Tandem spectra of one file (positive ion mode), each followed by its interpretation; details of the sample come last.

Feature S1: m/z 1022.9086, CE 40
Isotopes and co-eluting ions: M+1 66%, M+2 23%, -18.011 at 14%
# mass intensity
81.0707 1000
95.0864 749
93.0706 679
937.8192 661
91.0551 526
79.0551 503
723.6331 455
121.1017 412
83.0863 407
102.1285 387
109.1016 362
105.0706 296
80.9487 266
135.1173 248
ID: Small ions: 121.1017 C9H13+, 102.1285 C6H16N+, 95.0864 C7H11+, 93.0706 C7H9+, 91.0551 C7H7+, 83.0863 C6H11+, 81.0707 C6H9+, 79.0551 C6H7+. Often a marker: 91.0551 (benzyl or tropylium); isomers are possible. RT 11.7 min.

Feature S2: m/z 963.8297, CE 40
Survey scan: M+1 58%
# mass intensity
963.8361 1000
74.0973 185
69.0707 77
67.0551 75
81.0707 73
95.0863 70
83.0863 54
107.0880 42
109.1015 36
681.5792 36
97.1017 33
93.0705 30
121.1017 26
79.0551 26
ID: Small ions: 109.1015 C8H13+, 97.1017 C7H13+, 95.0863 C7H11+, 83.0863 C6H11+, 81.0707 C6H9+, 74.0973 C4H12N+, 69.0707 C5H9+, 67.0551 C5H7+. RT 11.7 min.

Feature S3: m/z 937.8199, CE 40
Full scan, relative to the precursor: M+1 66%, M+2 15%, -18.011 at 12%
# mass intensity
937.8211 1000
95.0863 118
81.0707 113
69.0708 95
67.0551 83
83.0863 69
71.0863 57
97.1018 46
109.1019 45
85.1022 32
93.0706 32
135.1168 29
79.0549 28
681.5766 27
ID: Fragment formulas: 95.0863 C7H11+, 81.0707 C6H9+, 69.0708 C5H9+. Tentative composition C59H110NaO6+. RT 11.7 min.

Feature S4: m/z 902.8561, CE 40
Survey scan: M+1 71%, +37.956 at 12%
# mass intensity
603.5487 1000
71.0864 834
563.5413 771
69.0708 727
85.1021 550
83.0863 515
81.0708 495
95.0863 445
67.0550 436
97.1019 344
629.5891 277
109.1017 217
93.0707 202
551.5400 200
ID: Small ions: 97.1019 C7H13+, 95.0863 C7H11+, 85.1021 C6H13+, 83.0863 C6H11+, 81.0708 C6H9+, 71.0864 C5H11+, 69.0708 C5H9+, 67.0550 C5H7+. RT 11.7 min.

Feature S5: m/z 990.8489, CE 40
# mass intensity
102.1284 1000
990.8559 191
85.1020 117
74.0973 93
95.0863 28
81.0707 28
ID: Small ions: 102.1284 C6H16N+, 85.1020 C6H13+, 74.0973 C4H12N+. The spectrum may be mixed. RT 11.7 min.

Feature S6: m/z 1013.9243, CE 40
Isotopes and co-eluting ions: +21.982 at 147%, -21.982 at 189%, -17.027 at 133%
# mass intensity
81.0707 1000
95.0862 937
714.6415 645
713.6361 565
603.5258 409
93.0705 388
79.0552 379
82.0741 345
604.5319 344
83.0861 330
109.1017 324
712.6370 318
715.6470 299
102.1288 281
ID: Tentative composition C64H121N2O6+. Another ion of the same compound would help confirm this. RT 11.7 min.

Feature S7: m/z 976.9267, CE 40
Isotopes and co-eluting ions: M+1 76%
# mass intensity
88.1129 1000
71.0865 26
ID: Tentative composition C62H122NO6+. RT 11.7 min.

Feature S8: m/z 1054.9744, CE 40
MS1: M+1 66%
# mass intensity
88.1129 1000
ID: Tentative composition C68H128NO6+. RT 11.7 min.

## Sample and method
Sample origin: Homo sapiens
Mass spectrometer: Thermo Q Exactive HF hybrid Orbitrap
Study design: Human A549 lung cells were infected with the obligate intracellular bacterium Rickettsia parkeri or mock-infected, and analysed by metabolomics and lipidomics after 4 days. The aim was to find host metabolic pathways depleted in infected cells that match pathways predicted to be lost in Rickettsiaceae.
Time: 4 days
Material: A549 cells
Strain: A549
Treatment: mock infection (DMEM only)
Title: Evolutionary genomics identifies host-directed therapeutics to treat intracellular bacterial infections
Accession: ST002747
